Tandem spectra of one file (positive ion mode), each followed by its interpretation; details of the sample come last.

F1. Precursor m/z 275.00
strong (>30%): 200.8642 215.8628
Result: Reads as inorganic or metal-containing ion. A better scan would help confirm this. Estimated probability 0.78. Eluted at 116 s.

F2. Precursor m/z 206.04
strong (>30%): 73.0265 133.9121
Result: Reads as inorganic or metal-containing ion. A better scan would help confirm this. Estimated probability 0.78. Eluted at 117 s.

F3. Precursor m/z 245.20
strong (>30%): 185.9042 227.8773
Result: Reads as inorganic or metal-containing ion. A better scan would help confirm this. Estimated probability 0.78. Eluted at 119 s.

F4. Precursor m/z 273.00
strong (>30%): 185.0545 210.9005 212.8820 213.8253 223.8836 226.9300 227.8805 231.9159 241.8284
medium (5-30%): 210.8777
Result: Reads as inorganic or metal-containing ion. A better scan would help confirm this. Estimated probability 0.78. Eluted at 119 s.

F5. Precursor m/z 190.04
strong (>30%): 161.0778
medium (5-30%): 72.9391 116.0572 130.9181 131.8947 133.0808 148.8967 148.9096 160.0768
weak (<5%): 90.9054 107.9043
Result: Reads as inorganic or metal-containing ion. A better scan would help confirm this. Estimated probability 0.78. Eluted at 120 s.

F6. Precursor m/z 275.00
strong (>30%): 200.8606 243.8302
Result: Reads as inorganic or metal-containing ion. A better scan would help confirm this. Estimated probability 0.78. Eluted at 122 s.

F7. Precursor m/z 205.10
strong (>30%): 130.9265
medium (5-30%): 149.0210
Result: Reads as inorganic or metal-containing ion. A better scan would help confirm this. Estimated probability 0.78. Eluted at 123 s.

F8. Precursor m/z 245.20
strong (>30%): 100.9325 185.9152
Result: Reads as inorganic or metal-containing ion. A better scan would help confirm this. Estimated probability 0.78. Eluted at 124 s.

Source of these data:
Mass spectrometer: ABI Sciex 5600 TripleTOF
Run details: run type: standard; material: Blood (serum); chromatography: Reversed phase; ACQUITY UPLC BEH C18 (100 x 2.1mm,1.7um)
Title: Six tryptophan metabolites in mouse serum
